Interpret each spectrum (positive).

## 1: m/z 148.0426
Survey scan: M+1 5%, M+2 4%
58.9505   0.060 | 58.9954   1.000 "C2H3S+ (loss of C3H7NO2)" | 64.9275   0.106 | 82.1095   0.061 | 85.0107   0.467 "C4H5S+ (loss of CH5NO2)" | 86.9900   0.192 "C3H3OS+ (loss of C2H7NO)" | 92.0019   0.366 | 102.0372   0.243 "C4H8NS+ (loss of CH2O2)" | 105.0001   0.115 "C3H5O2S+ (loss of C2H5N)" | 130.0620   0.075 | 131.0162   0.164 "C5H7O2S+ (loss of NH3)" | 148.0426   0.161 "C5H10NO2S+ precursor"
ID: Tentatively 2-methyl-1,3-thiazolidine-4-carboxylic acid, CC1NC(C(=O)O)CS1 (C5H9NO2S, [M+H]+). Class: Carboxylic acids and derivatives. (p = 0.69). Observed at 5.9 min. Collision energy 53.
Structure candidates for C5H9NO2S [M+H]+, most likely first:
  2-methyl-1,3-thiazolidine-4-carboxylic acid, CC1NC(C(=O)O)CS1, p=0.69
  none of these, p=0.31

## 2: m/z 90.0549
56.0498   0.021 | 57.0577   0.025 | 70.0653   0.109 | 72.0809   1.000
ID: Composition C3H8NO2+; not identified further. May be an in-source fragment. Some main peaks are unassigned, so the spectrum may be mixed. The spectrum may be mixed. Observed at 6.1 min. Collision energy 53.

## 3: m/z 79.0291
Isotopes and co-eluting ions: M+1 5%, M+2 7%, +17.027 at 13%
52.0186   1.000 "C3H2N+ (loss of HCN)" | 66.4135   0.082 | 79.0292   0.161 "C4H3N2+ precursor"
ID: Ion C4H3N2+, likely [M+H]+ of C4H2N2; structure open. This scan alone may not settle the call. (p = 0.78). Observed at 5.8 min. Collision energy 53.

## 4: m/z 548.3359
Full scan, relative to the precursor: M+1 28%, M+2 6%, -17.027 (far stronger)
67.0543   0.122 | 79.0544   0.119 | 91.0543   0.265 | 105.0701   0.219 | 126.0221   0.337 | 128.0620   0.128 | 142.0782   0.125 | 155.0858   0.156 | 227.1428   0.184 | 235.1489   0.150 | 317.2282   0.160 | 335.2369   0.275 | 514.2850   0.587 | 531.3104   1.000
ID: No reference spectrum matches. Tentative formulas, best first: C26H50N3O7S+, score 0.44. Neutral losses: NH3 to 531.3104. Small ions: 155.0858 C12H11+, 105.0701 C8H9+, 91.0543 C7H7+, 79.0544 C6H7+, 67.0543 C5H7+. Observed at 5.9 min. Collision energy 53.

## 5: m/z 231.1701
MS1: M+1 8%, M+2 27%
55.0547   0.314 "C4H7+" | 57.0576   0.058 | 72.0809   1.000 "C4H10N+" | 86.9268   0.040 | 92.0055   0.092 | 132.1024   0.203 "C6H14NO2+ (loss of C5H9NO)" | 156.1079   0.042 | 174.1297   0.038 | 231.1701   0.055 "C11H23N2O3+ precursor"
ID: [M+H]+ of C11H22N2O3; probably Valylleucine, CC(C)CC(NC(=O)C(N)C(C)C)C(=O)O or a near isomer. Class: Carboxylic acids and derivatives. (p = 0.84). Observed at 6.1 min. Collision energy 53.
Structure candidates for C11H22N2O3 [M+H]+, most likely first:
  Valylleucine, CC(C)CC(NC(=O)C(N)C(C)C)C(=O)O, p=0.29
  ValylIsoleucine, CCC(C)C(NC(=O)C(N)C(C)C)C(=O)O, p=0.04
  none of these, p=0.67

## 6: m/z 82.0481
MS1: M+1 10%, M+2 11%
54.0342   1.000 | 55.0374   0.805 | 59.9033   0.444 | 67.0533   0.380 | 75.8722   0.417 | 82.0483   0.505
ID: Composition C4H5N2+; not identified further. The selected precursor is its M+1 isotope peak. Observed at 6.2 min. Collision energy 53.

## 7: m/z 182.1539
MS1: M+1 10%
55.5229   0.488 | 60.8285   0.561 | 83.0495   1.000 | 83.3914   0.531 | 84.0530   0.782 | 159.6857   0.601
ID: Composition C11H20NO+; not identified further. This scan alone may not settle the call. Some main peaks are unassigned, so the spectrum may be mixed. Observed at 5.6 min. Collision energy 53.

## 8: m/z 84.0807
56.0498   0.393 "C3H6N+ (loss of C2H4)" | 59.9910   0.141 | 84.0810   1.000 "C5H10N+ precursor"
ID: Composition C5H10N+; not identified further. This scan alone may not settle the call. (p = 0.98) The spectrum may be mixed. Observed at 6.0 min. Collision energy 53.
Structure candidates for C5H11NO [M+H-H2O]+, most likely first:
  Isovaleramide, CC(C)CC(N)=O, p=0.18
  N-Butylformamide, CCCCNC=O, p=0.04
  none of these, p=0.78

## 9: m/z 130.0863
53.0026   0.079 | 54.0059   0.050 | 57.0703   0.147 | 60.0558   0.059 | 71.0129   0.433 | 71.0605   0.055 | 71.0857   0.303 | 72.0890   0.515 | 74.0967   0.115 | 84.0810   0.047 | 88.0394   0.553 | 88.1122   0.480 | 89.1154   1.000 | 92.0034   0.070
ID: Composition C6H12NO2+; not identified further. May be an in-source fragment. The spectrum may be mixed. Observed at 6.2 min. Collision energy 53.

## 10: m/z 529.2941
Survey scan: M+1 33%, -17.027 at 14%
79.0542   0.082 "C6H7+" | 91.0544   0.191 "C7H7+" | 105.0699   0.119 "C8H9+" | 126.0220   0.212 "C2H8NO3S+" | 128.0623   0.137 "C10H8+•" | 141.0697   0.077 "C11H9+" | 165.0709   0.099 "C13H9+" | 167.0857   0.075 | 178.0784   0.077 | 179.0856   0.214 | 209.1328   0.543 | 494.2574   0.166 "C26H40NO6S+ (loss of H2O + NH3)" | 512.2682   1.000 "C26H42NO7S+ (loss of NH3)" | 529.2971   0.237 "C26H45N2O7S+ precursor"
ID: Best ion formula, uncertain: C26H45N2O7S+. (p = 0.52). Observed at 5.9 min. Collision energy 53.

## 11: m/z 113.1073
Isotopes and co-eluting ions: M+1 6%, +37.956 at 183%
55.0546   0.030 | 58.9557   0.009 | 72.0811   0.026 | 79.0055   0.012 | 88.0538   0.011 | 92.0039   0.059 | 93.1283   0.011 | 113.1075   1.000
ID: Composition C6H13N2+; not identified further. This scan alone may not settle the call. Observed at 6.1 min. Collision energy 53.

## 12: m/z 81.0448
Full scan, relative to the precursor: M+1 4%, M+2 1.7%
53.9979   0.494 | 54.0343   1.000 "C3H4N+ (loss of HCN)" | 81.0449   0.518 "C4H5N2+ precursor"
ID: Ion C4H5N2+, likely [M+H]+ of C4H4N2; structure open. (p = 0.88). Observed at 6.1 min. Collision energy 53.
Structure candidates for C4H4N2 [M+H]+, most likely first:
  Pyrimidine, c1cncnc1, p=0.29
  Pyridazine, c1ccnnc1, p=0.07
  Pyrazine, c1cnccn1, p=0.07
  none of these, p=0.57

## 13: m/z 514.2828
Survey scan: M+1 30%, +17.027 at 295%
67.0544   0.173 "C5H7+" | 79.0543   0.218 "C6H7+" | 81.0700   0.172 "C6H9+" | 91.0544   0.419 "C7H7+" | 105.0700   0.340 "C8H9+" | 119.0858   0.154 "C9H11+" | 126.0223   0.219 "C2H8NO3S+" | 128.0621   0.187 "C10H8+•" | 129.0701   0.176 "C10H9+" | 141.0699   0.172 "C11H9+" | 145.1014   0.185 "C11H13+" | 478.2612   0.159 | 496.2736   0.649 "C26H42NO6S+ (loss of H2O)" | 514.2835   1.000 "C26H44NO7S+ precursor"
ID: Best ion formula, uncertain: C26H44NO7S+. Class: Steroids and steroid derivatives. (p = 0.76). Observed at 5.7 min. Collision energy 53.

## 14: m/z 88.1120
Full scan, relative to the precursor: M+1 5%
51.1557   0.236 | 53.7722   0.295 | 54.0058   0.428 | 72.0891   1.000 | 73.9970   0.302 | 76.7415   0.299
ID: Best ion formula, uncertain: C5H14N+. Some main peaks are unassigned, so the spectrum may be mixed. Observed at 6.2 min. Collision energy 53.

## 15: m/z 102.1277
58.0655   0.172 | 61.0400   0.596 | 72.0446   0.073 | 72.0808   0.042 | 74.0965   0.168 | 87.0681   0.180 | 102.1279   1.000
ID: Composition C6H16N+; not identified further. The spectrum may be mixed. Observed at 5.7 min. Collision energy 53.

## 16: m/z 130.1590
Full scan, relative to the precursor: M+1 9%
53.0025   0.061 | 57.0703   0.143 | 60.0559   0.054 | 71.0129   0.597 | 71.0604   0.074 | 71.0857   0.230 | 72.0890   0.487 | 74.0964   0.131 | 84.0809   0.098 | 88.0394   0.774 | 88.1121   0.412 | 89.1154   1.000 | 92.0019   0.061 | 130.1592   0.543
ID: Composition C8H20N+; not identified further. Some main peaks are unassigned, so the spectrum may be mixed. Observed at 6.2 min. Collision energy 53.

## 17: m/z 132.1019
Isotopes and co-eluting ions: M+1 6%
72.0809   0.169 "C4H10N+ (loss of C2H4O2)" | 86.0966   1.000 "C5H12N+ (loss of CH2O2)" | 106.4586   0.108
ID: Tentatively Leucine, CC(C)CC(N)C(=O)O or a related isomer (C6H13NO2, [M+H]+). Class: Carboxylic acids and derivatives. (p = 0.55). Observed at 5.8 min. Collision energy 53.
Structure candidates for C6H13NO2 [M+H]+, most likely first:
  Leucine, CC(C)CC(N)C(=O)O, p=0.28
  Isoleucine, CCC(C)C(N)C(=O)O, p=0.09
  none of these, p=0.63

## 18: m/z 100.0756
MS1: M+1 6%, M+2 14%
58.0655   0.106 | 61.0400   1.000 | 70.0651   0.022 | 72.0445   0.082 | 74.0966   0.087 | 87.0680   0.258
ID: Composition C5H10NO+; not identified further. Some main peaks are unassigned, so the spectrum may be mixed. Observed at 6.1 min. Collision energy 53.

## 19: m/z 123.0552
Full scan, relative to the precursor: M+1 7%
53.0390   0.052 "C4H5+ (loss of C2H2N2O)" | 78.0337   0.032 "C5H4N+ (loss of CH3NO)" | 80.0496   0.418 "C5H6N+ (loss of HNCO)" | 92.0026   0.062 | 94.9973   0.015 | 95.0605   0.066 "C5H7N2+ (loss of CO)" | 96.0445   0.137 "C5H6NO+ (loss of HCN)" | 123.0554   1.000 "C6H7N2O+ precursor"
ID: [M+H]+ of C6H6N2O; probably Nicotinamide, NC(=O)c1cccnc1 or a near isomer. Class: Pyridines and derivatives. (p = 0.77). Observed at 6.1 min. Collision energy 53.
Structure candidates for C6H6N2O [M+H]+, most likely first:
  Nicotinamide, NC(=O)c1cccnc1, p=0.45
  none of these, p=0.55

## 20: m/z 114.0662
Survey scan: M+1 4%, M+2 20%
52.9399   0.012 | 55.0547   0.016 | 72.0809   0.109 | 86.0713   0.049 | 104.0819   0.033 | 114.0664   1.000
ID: Composition C4H8N3O+; not identified further. This scan alone may not settle the call. Observed at 6.2 min. Collision energy 53.

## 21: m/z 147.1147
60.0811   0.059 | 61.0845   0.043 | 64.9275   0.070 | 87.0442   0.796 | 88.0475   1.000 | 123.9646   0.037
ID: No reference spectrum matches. No confident formula. Small ions: 87.0442 C4H7O2+, 60.0811 C3H10N+. The spectrum may be mixed. Observed at 5.6 min. Collision energy 53.

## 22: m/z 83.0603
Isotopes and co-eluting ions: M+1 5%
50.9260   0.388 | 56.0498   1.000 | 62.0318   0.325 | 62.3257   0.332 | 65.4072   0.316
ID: Ion C4H7N2+, likely [M+H]+ of C4H6N2; structure open. Some main peaks are unassigned, so the spectrum may be mixed. Observed at 6.2 min. Collision energy 53.

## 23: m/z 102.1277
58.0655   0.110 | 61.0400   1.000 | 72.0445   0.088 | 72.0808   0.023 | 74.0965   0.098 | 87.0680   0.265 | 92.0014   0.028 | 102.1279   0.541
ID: Composition C6H16N+; not identified further. Some main peaks are unassigned, so the spectrum may be mixed. The spectrum may be mixed. Observed at 6.1 min. Collision energy 53.

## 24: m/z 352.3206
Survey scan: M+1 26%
55.0545   0.088 "C4H7+" | 56.0499   0.051 "C3H6N+" | 67.0544   0.205 "C5H7+" | 69.0700   0.095 "C5H9+" | 70.0653   0.119 "C4H8N+" | 72.0809   0.939 "C4H10N+" | 79.0543   0.063 "C6H7+" | 81.0700   0.113 "C6H9+" | 90.0915   0.167 "C4H12NO+" | 92.0043   0.158 | 109.1013   0.066 "C8H13+" | 146.0947   0.055 | 200.2215   0.052 | 352.3211   1.000 "C22H42NO2+ precursor"
ID: Tentatively 2-(dimethylamino)ethyl (9Z,12Z)-octadeca-9,12-dienoate, CCCCCC=CCC=CCCCCCCCC(=O)OCCN(C)C or a related isomer (C22H41NO2, [M+H]+). Class: Fatty Acyls. (p = 0.54). Observed at 5.7 min. Collision energy 53.
Structure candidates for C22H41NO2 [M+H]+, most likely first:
  2-(dimethylamino)ethyl (9Z,12Z)-octadeca-9,12-dienoate, CCCCCC=CCC=CCCCCCCCC(=O)OCCN(C)C, p=0.54
  N-(1-hydroxybutan-2-yl)octadeca-9,12-dienamide, CCCCCC=CCC=CCCCCCCCC(=O)NC(CC)CO, p=0.05
  none of these, p=0.41

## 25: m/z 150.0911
52.0462   0.020 | 53.0391   0.035 "C4H5+ (loss of C5H7NO)" | 80.0495   0.134 "C5H6N+ (loss of C4H6O)" | 81.0575   0.025 | 108.0447   0.040 "C6H6NO+ (loss of C3H6)" | 109.0522   0.111 "C6H7NO+•" | 120.0444   0.031 "C7H6NO+ (loss of C2H6)" | 122.0600   0.030 "C7H8NO+ (loss of C2H4)" | 126.0552   0.152 | 131.9291   0.021 | 143.9919   0.020 | 150.0915   1.000 "C9H12NO+ precursor"
ID: Composition C9H12NO+; not identified further. (p = 0.97). Observed at 5.7 min. Collision energy 53.

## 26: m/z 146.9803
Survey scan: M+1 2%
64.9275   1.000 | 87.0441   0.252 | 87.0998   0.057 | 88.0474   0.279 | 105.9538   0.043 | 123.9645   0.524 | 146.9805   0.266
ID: Likely inorganic or metal-containing ion. (p = 0.80). Observed at 6.1 min. Collision energy 53.

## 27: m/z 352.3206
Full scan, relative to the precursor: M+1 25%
55.0546   0.124 "C4H7+" | 57.0576   0.054 | 67.0545   0.316 "C5H7+" | 69.0703   0.082 "C5H9+" | 70.0653   0.133 "C4H8N+" | 72.0809   0.913 "C4H10N+" | 79.0543   0.093 "C6H7+" | 81.0699   0.105 "C6H9+" | 86.9453   0.045 | 90.0914   0.197 "C4H12NO+" | 95.0858   0.108 "C7H11+" | 149.1161   0.050 | 161.8704   0.046 | 352.3210   1.000 "C22H42NO2+ precursor"
ID: Tentatively 2-(dimethylamino)ethyl (9Z,12Z)-octadeca-9,12-dienoate, CCCCCC=CCC=CCCCCCCCC(=O)OCCN(C)C or a related isomer (C22H41NO2, [M+H]+). Class: Fatty Acyls. (p = 0.55). Observed at 6.1 min. Collision energy 53.
Structure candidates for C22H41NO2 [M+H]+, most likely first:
  2-(dimethylamino)ethyl (9Z,12Z)-octadeca-9,12-dienoate, CCCCCC=CCC=CCCCCCCCC(=O)OCCN(C)C, p=0.55
  N-(1-hydroxybutan-2-yl)octadeca-9,12-dienamide, CCCCCC=CCC=CCCCCCCCC(=O)NC(CC)CO, p=0.05
  none of these, p=0.40

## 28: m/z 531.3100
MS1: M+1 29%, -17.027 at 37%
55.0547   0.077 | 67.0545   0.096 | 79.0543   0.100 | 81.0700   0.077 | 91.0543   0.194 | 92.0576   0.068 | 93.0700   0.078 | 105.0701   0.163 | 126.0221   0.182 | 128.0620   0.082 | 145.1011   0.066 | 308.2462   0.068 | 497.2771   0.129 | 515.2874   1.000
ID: Best ion formula, uncertain: C26H47N2O7S+. This ion alone may not settle the call. Observed at 5.8 min. Collision energy 53.

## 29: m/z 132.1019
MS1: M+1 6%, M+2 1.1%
72.0809   0.169 "C4H10N+ (loss of C2H4O2)" | 86.0966   1.000 "C5H12N+ (loss of CH2O2)" | 87.0441   0.085 "C4H7O2+ (loss of C2H7N)" | 92.0024   0.098 | 97.9804   0.082 | 115.0754   0.104 "C6H11O2+ (loss of NH3)" | 132.1024   0.188 "C6H14NO2+ precursor"
ID: Tentatively Leucine, CC(C)CC(N)C(=O)O or a related isomer (C6H13NO2, [M+H]+). Class: Carboxylic acids and derivatives. (p = 0.53). Observed at 6.2 min. Collision energy 53.
Structure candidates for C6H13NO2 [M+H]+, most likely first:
  Leucine, CC(C)CC(N)C(=O)O, p=0.27
  Isoleucine, CCC(C)C(N)C(=O)O, p=0.09
  none of these, p=0.64

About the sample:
Species: Mus musculus
Mass spectrometer: Thermo Q Exactive Orbitrap
This injection: material: duodenum intestinal content; treatment: intracerebroventricular leptin; dose: 3 µg per mouse; time: 4 h after injection; chromatography: HILIC; Merck SeQuant ZIC-HILIC (150 x 2.1 mm, 5 µm); treatment group: Leptin
Title: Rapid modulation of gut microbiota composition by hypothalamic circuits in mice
